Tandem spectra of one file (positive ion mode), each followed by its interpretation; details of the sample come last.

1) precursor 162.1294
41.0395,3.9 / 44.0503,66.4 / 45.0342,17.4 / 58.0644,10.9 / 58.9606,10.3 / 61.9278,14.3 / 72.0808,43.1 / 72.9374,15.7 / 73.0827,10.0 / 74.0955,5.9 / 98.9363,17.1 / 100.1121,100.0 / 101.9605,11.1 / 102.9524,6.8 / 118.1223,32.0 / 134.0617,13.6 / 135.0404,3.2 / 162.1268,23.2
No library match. No confident formula. Fragments with one fitting formula: 100.1121 C6H14N+, 74.0955 C4H12N+, 72.0808 C4H10N+, 58.0644 C3H8N+, 44.0503 C2H6N+.

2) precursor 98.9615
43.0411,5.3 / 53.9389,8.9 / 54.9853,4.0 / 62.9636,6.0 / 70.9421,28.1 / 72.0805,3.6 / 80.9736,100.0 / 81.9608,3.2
Reads as inorganic or metal-containing ion. Estimated probability 0.80.

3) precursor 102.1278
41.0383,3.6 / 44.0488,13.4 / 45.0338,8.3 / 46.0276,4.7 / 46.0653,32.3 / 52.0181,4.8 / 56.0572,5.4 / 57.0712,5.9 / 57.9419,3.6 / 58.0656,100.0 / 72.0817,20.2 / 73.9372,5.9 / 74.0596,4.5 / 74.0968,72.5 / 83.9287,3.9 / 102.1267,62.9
[M+H]+ of C6H15N, probably Triethylamine, CCN(CC)CC. Class: Organonitrogen compounds. Estimated probability 0.80.
Structure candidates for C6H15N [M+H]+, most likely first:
  Triethylamine, CCN(CC)CC (0.80)
  not listed (0.20)
Peaks:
  44.0488: C2H6N+
  46.0653: C2H8N+
  58.0656: C3H8N+
  74.0968: C4H12N+
  102.1267: precursor

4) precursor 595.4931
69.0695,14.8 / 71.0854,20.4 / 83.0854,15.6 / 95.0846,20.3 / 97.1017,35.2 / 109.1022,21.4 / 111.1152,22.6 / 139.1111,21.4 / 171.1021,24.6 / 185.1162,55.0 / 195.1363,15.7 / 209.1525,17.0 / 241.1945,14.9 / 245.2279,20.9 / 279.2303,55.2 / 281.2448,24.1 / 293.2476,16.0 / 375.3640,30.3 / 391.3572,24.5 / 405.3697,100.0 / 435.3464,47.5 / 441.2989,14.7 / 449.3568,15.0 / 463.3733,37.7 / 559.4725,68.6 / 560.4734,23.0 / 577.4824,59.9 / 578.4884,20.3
Ion formula probably C36H67O6+. Estimated probability 0.83.
Peaks:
  69.0695: C5H9+
  71.0854: C5H11+
  83.0854: C6H11+
  95.0846: C7H11+
  97.1017: C7H13+
  139.1111: C9H15O+
  171.1021: C9H15O3+
  185.1162: C10H17O3+
  195.1363: C12H19O2+
  209.1525: C13H21O2+
  241.1945: C18H25+
  279.2303: C18H31O2+
  293.2476: C19H33O2+
  391.3572: C26H47O2+
  405.3697: C27H49O2+
  435.3464: C27H47O4+
  559.4725: C36H63O4+
  577.4824: C36H65O5+

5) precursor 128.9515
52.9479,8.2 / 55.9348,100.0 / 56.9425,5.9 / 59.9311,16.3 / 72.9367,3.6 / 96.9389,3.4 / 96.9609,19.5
Reads as inorganic or metal-containing ion. Estimated probability 0.80.

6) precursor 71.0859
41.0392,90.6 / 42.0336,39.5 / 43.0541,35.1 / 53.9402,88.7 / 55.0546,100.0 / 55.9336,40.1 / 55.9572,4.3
Ion formula C5H11+; adduct and structure open. Estimated probability 1.00.
Peaks:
  41.0392: C3H5+
  43.0541: C3H7+
  55.0546: C4H7+

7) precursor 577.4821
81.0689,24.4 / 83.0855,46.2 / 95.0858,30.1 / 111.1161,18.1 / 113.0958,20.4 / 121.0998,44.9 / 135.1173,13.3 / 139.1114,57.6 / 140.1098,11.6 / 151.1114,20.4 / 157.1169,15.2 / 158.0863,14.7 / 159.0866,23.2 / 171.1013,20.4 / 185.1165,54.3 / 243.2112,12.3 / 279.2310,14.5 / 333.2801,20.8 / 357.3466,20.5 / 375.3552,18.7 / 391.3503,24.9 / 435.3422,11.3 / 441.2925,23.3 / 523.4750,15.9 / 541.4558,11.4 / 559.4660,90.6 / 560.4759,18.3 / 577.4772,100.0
Ion formula probably C36H65O5+.

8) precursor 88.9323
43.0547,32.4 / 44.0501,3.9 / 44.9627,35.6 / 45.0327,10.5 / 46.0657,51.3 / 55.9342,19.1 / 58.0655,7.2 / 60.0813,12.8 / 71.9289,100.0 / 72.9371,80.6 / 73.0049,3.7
Likely iron adduct ion: FeHO2+. Estimated probability 0.97.

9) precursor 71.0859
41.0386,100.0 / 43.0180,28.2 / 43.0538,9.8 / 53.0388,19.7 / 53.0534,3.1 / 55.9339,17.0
Ion formula probably C5H11+. The call may need more than this one scan. Estimated probability 0.69.
Peaks:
  41.0386: C3H5+
  43.0538: C3H7+

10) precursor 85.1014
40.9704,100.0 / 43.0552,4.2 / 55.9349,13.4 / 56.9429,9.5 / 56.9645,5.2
Ion formula probably C6H13+. The call may need more than this one scan. Some main peaks are unassigned, so the spectrum may be mixed.

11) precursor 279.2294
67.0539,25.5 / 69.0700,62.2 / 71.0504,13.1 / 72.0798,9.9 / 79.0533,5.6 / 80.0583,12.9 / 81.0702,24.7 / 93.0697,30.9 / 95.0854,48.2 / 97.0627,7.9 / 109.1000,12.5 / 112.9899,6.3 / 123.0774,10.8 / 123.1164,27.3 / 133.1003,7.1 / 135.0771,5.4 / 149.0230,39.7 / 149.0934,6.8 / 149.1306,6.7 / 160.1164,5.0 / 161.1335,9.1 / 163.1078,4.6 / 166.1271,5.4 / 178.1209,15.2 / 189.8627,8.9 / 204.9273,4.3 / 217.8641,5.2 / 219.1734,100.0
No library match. No confident formula. Fragments with one fitting formula: 133.1003 C10H13+, 79.0533 C6H7+, 72.0798 C4H10N+, 69.0700 C5H9+, 67.0539 C5H7+.

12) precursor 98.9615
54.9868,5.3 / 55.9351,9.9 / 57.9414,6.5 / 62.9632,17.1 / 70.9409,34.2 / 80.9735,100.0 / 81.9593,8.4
Reads as inorganic or metal-containing ion. Estimated probability 0.80.

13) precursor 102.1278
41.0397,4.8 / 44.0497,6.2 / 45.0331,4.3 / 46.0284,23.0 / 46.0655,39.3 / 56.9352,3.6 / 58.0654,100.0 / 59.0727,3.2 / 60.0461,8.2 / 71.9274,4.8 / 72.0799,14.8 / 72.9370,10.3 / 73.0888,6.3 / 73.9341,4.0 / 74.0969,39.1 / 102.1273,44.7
[M+H]+ of C6H15N, probably Triethylamine, CCN(CC)CC. Class: Organonitrogen compounds. Estimated probability 0.79.
Structure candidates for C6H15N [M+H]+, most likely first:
  Triethylamine, CCN(CC)CC (0.79)
  not listed (0.21)
Peaks:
  44.0497: C2H6N+
  46.0655: C2H8N+
  58.0654: C3H8N+
  72.0799: C4H10N+
  74.0969: C4H12N+
  102.1273: precursor

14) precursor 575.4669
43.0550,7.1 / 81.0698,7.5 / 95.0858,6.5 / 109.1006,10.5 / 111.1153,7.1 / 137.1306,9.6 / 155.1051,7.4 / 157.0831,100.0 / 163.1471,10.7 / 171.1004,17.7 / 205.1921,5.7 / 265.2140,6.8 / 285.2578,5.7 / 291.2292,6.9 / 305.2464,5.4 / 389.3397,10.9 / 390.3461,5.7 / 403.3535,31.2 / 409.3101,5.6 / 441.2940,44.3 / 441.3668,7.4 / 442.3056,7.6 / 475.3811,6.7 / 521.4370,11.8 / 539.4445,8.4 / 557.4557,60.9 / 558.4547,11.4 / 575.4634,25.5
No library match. No confident formula. Neutral losses: H2O to 557.4557, 3 H2O to 521.4370. Fragments with one fitting formula: 163.1471 C12H19+, 109.1006 C8H13+, 95.0858 C7H11+, 81.0698 C6H9+, 43.0550 C3H7+.

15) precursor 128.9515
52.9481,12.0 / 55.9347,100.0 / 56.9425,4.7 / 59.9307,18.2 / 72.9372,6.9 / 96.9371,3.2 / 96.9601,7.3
Reads as inorganic or metal-containing ion. Estimated probability 0.80.

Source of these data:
Species: Homo sapiens
Acquired on: 6545 Q-TOF LC/MS
Study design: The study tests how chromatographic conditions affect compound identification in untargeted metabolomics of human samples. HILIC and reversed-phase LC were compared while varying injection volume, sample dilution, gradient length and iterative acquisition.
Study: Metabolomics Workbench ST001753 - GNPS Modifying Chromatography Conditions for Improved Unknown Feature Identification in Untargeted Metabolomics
